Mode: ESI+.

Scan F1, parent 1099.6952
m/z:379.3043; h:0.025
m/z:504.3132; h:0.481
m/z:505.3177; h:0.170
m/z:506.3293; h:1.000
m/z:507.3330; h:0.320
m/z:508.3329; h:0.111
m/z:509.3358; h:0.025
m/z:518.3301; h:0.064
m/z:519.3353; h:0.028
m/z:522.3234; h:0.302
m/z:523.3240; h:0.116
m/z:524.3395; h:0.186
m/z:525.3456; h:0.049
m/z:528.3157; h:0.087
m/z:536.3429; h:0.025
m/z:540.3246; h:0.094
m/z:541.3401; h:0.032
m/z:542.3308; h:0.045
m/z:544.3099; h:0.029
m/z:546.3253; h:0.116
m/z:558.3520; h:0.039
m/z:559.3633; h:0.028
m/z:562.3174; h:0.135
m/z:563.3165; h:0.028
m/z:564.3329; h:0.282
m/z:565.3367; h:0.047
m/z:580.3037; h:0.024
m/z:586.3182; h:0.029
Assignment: A weak lead: PC 19:1, C27H52NO8P, [2M+H]+. This ion alone may not settle the call. Confidence 0.68. Elutes at 322 s.

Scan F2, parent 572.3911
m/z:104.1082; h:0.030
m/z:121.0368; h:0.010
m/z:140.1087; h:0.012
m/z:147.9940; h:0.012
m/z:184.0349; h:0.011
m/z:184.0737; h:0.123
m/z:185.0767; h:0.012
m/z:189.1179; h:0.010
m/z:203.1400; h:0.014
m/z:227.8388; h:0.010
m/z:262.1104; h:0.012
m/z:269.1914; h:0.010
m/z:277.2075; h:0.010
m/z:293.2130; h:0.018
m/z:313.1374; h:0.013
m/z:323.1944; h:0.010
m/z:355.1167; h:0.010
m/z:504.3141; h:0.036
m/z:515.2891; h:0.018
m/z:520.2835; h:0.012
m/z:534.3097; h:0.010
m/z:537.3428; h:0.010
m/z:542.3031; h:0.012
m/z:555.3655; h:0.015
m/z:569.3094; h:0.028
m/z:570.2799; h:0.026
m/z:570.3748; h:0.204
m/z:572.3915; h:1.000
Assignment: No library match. Formula candidates: C29H54N3O8+ (score 0.09, explains 67%). Fragments with one fitting formula: 104.1082 C5H14NO+. Elutes at 341 s.

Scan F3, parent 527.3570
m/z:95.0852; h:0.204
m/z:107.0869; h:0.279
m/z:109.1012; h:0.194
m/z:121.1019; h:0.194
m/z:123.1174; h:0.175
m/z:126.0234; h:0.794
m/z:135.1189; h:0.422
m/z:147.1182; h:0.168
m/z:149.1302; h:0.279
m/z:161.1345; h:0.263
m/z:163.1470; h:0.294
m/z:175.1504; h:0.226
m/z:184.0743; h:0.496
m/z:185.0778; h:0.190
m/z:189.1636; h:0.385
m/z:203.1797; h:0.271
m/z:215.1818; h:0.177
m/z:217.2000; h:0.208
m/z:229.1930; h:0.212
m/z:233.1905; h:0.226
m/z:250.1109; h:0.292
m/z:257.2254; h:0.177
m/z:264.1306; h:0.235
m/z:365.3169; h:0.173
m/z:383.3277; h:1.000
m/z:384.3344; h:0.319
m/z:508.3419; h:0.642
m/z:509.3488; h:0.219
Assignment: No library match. Formula: undetermined. Neutral losses: H2O to 509.3488. Fragments with one fitting formula: 123.1174 C9H15+, 121.1019 C9H13+, 109.1012 C8H13+, 107.0869 C8H11+. Elutes at 372 s.

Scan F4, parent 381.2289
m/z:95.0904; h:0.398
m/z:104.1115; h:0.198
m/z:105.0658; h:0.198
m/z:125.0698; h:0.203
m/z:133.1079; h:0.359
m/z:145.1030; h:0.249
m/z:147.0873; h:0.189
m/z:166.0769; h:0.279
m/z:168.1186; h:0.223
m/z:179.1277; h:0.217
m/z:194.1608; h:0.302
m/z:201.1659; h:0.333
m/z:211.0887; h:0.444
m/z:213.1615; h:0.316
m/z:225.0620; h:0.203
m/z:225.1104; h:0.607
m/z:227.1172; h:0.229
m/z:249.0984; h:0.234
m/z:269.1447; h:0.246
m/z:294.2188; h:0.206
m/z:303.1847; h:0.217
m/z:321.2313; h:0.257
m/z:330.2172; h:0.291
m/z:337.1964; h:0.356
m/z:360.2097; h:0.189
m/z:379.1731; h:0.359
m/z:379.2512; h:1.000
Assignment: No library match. Formula: undetermined. Neutral losses: C6H6 to 303.1847, C6H12O6 to 201.1659. Elutes at 374 s.

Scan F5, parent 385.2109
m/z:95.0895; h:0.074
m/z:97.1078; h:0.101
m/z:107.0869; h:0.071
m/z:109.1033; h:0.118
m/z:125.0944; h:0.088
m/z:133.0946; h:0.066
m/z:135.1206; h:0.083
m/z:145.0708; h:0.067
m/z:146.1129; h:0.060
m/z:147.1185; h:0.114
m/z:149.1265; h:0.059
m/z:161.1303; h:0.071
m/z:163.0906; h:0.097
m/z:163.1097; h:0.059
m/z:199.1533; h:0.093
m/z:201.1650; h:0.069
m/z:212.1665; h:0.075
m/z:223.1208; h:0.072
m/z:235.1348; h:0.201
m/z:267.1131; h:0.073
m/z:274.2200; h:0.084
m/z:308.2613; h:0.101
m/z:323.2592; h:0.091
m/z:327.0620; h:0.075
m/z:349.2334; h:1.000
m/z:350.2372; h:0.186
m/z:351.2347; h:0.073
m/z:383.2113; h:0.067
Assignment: Likely formula C19H35ClO4 ([M+Na]+, ion C19H35ClNaO4+). A better scan would help confirm this. Confidence 0.80. Elutes at 383 s.
Peaks:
  107.0869 = C8H11+
  163.1097 = C9H16NaO+
  201.1650 = C15H21+
  267.1131 = C13H21ClNaO2+
  349.2334 = C19H34NaO4+ (loss of HCl)

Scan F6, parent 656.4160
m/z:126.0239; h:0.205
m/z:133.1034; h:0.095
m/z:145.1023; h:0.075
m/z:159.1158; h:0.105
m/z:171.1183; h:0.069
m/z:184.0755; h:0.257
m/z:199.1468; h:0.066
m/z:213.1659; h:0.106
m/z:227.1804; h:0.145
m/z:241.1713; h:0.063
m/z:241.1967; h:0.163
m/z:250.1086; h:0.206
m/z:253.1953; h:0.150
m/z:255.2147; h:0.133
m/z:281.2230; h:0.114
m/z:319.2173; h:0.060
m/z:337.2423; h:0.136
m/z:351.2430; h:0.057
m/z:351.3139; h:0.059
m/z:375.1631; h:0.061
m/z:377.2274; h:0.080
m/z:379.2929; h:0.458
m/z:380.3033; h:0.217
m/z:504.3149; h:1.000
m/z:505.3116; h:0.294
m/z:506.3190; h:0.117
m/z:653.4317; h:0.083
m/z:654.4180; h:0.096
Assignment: Best ion formula, uncertain: C36H59NNaO8+. This ion alone may not settle the call. Confidence 0.65. Elutes at 392 s.
Peaks:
  145.1023 = C11H13+
  159.1158 = C12H15+
  184.0755 = C12H10NO+
  227.1804 = C17H23+
  241.1967 = C18H25+
  250.1086 = C13H16NO4+
  253.1953 = C19H25+
  377.2274 = C20H34NaO5+

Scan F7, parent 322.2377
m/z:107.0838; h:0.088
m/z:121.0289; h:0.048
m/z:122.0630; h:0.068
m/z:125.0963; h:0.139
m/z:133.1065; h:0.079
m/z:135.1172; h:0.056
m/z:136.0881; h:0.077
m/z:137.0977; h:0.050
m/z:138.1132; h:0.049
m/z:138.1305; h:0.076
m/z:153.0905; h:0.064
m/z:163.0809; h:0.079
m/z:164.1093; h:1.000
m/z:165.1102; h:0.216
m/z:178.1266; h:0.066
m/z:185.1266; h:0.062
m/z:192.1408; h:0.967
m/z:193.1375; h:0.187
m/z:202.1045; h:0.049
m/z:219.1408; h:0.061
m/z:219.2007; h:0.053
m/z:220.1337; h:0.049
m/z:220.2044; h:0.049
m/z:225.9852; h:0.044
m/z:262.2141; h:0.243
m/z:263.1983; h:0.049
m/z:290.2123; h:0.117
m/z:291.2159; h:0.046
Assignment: Best ion formula, uncertain: C19H32NO3+. A better scan would help confirm this. Some main peaks are unassigned, so the spectrum may be mixed. Elutes at 396 s.

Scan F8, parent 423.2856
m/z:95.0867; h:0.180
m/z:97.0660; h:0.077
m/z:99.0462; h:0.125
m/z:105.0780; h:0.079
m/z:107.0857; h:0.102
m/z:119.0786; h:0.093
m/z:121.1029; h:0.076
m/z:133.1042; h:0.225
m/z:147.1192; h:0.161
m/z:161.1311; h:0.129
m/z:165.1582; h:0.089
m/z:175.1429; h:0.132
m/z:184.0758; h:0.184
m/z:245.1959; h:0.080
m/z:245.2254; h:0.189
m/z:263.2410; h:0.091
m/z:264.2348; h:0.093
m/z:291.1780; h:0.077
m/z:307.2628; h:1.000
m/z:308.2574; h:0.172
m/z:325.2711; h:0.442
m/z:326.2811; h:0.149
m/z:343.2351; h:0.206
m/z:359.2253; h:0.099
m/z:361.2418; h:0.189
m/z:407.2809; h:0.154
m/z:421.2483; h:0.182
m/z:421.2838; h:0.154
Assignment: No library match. Formula: undetermined. Fragments with one fitting formula: 107.0857 C8H11+, 97.0660 C6H9O+, 95.0867 C7H11+. Elutes at 403 s.

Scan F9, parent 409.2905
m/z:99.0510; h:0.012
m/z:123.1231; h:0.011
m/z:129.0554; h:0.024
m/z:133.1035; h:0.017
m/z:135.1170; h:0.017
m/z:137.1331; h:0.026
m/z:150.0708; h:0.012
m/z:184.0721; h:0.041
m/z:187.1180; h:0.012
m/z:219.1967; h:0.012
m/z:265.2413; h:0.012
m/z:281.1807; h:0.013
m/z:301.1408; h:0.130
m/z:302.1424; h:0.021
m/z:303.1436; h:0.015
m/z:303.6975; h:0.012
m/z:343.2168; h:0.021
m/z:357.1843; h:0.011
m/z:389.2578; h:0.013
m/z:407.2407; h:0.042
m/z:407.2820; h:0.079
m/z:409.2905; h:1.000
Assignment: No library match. Formula: undetermined. Fragments with one fitting formula: 137.1331 C10H17+, 135.1170 C10H15+. Elutes at 407 s.

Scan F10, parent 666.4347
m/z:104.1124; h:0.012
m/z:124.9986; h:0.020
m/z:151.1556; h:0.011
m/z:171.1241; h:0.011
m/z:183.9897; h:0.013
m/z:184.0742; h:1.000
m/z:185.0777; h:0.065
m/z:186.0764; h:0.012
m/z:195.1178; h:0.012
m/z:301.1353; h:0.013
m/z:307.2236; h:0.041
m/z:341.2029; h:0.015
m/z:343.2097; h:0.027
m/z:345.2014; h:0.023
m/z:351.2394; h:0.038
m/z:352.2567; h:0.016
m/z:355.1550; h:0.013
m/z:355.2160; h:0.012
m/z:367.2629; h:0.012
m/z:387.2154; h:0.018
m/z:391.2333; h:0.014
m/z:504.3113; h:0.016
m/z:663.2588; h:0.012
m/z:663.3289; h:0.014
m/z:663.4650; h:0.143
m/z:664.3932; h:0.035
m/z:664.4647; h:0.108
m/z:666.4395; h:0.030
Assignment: Probably PC 25:1;O2, C33H64NO10P, as [M+H]+. Confidence 0.80. Elutes at 409 s.
Peaks:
  307.2236 = C19H31O3+
  666.4395 = C33H65NO10P+ precursor

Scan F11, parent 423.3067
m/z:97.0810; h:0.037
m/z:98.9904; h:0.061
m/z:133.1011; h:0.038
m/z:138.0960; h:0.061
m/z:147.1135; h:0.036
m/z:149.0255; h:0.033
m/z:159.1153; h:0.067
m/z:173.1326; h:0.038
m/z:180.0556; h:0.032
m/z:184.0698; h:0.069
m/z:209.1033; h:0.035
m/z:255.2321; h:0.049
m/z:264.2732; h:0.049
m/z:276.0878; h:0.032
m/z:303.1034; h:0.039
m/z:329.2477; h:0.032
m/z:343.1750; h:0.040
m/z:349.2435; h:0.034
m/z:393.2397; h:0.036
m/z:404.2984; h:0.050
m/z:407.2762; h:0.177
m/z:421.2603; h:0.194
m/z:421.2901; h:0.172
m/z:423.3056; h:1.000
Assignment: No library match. Formula: undetermined. Fragments with one fitting formula: 173.1326 C13H17+, 133.1011 C10H13+. Elutes at 419 s.

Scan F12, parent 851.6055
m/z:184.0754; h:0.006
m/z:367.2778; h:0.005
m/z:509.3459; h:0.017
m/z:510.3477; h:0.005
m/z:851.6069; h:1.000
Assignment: Best ion formula, uncertain: C48H85NO9P+. The selected precursor is its M+1 isotope peak. Elutes at 454 s.

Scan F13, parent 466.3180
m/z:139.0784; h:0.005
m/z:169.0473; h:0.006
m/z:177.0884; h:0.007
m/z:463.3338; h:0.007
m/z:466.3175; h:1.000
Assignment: Best ion formula, uncertain: C26H44NO6+. A better scan would help confirm this. Elutes at 467 s.

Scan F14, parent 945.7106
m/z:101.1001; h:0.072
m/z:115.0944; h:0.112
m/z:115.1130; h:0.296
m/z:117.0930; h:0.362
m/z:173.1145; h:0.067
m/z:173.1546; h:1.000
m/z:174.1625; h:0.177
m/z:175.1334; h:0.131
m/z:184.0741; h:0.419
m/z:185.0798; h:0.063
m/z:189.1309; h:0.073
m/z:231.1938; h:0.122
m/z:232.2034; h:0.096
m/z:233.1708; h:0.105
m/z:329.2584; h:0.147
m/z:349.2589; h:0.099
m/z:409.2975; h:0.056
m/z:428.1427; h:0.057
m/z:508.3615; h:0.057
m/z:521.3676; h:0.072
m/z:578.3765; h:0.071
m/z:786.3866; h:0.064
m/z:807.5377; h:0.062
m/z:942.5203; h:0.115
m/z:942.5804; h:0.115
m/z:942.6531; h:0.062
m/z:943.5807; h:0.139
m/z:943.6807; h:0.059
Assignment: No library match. Formula: undetermined. Fragments with one fitting formula: 173.1546 C10H21O2+, 115.1130 C7H15O+. Elutes at 479 s.

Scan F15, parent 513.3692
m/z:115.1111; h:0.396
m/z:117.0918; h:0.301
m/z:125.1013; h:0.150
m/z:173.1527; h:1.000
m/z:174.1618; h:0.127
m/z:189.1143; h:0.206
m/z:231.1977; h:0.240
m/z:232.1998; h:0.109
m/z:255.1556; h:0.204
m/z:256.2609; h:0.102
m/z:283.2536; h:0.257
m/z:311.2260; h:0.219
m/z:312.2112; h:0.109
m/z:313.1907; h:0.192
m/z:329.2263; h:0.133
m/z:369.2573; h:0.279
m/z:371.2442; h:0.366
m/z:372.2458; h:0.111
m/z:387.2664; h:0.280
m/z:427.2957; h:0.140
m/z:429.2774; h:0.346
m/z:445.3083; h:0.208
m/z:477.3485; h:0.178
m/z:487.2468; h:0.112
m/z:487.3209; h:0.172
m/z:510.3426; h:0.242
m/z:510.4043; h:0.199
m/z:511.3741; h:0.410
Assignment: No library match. Formula: undetermined. Neutral losses: 2 H2O to 477.3485, C5H8 to 445.3083. Elutes at 487 s.

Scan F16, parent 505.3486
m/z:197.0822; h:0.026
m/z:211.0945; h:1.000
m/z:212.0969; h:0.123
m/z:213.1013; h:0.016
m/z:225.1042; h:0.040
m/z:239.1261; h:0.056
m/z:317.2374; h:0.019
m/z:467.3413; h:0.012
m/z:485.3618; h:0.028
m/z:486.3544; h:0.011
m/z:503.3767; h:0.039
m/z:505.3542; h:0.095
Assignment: Best ion formula, uncertain: C28H50NaO6+. This ion alone may not settle the call. Confidence 0.54. Elutes at 495 s.

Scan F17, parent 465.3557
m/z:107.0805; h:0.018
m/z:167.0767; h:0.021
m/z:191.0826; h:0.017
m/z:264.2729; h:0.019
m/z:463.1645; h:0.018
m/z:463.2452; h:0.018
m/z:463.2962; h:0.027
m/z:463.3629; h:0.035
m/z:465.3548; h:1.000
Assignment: Best ion formula, uncertain: C28H49O5+. This ion alone may not settle the call. Elutes at 523 s.

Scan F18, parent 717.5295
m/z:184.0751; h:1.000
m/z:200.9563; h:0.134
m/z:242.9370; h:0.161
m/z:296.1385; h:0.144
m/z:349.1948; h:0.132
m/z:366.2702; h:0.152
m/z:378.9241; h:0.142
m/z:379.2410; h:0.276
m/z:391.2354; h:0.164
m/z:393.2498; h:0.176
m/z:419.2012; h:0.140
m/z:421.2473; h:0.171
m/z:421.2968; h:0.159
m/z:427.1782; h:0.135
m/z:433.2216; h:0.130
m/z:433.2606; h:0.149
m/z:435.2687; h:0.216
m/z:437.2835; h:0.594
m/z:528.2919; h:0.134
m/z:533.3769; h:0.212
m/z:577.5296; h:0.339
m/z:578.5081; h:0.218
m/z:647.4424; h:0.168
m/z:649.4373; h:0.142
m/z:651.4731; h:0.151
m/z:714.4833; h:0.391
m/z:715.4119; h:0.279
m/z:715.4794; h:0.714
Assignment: Best ion formula, uncertain: C42H74N2O5P+. This ion alone may not settle the call. Confidence 0.55. Elutes at 524 s.
Peaks:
  184.0751 = C12H10NO+
  296.1385 = C15H23NO3P+
  419.2012 = C23H32O5P+
  421.2473 = C24H38O4P+
  433.2216 = C23H34N2O4P+
  433.2606 = C24H38N2O3P+
  435.2687 = C25H40O4P+
  437.2835 = C25H42O4P+
  533.3769 = C32H54O4P+

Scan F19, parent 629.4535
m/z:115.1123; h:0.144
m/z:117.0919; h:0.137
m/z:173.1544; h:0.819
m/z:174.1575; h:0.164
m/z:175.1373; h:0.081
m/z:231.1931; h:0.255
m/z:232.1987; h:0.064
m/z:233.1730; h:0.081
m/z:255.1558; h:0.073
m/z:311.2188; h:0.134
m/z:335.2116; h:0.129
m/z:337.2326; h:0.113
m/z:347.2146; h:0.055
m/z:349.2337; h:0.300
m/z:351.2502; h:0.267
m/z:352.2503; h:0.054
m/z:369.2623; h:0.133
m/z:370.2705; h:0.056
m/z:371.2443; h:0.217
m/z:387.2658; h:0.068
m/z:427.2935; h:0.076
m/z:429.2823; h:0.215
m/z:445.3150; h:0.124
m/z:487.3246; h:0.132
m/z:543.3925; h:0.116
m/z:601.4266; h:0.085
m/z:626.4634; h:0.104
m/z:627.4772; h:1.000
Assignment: Best ion formula, uncertain: C37H66KO5+. This ion alone may not settle the call. Confidence 0.76. Elutes at 528 s.
Peaks:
  115.1123 = C7H15O+
  117.0919 = C6H13O2+
  173.1544 = C10H21O2+
  231.1931 = C13H27O3+
  233.1730 = C12H25O4+
  311.2188 = C18H31O4+
  335.2116 = C22H32K+
  349.2337 = C21H33O4+
  351.2502 = C21H35O4+
  369.2623 = C21H37O5+
  387.2658 = C23H40KO2+
  427.2935 = C26H44KO2+
  543.3925 = C36H56KO+ (loss of CH10O4)
  601.4266 = C35H62KO5+ (loss of C2H4)

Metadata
Source given for the study: animalia
Acquired on: maXis
Preparation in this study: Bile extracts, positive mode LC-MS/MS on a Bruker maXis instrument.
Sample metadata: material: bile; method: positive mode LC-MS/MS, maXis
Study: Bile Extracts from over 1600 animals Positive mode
Keywords: Bile Acids, Animals, Bile Salts
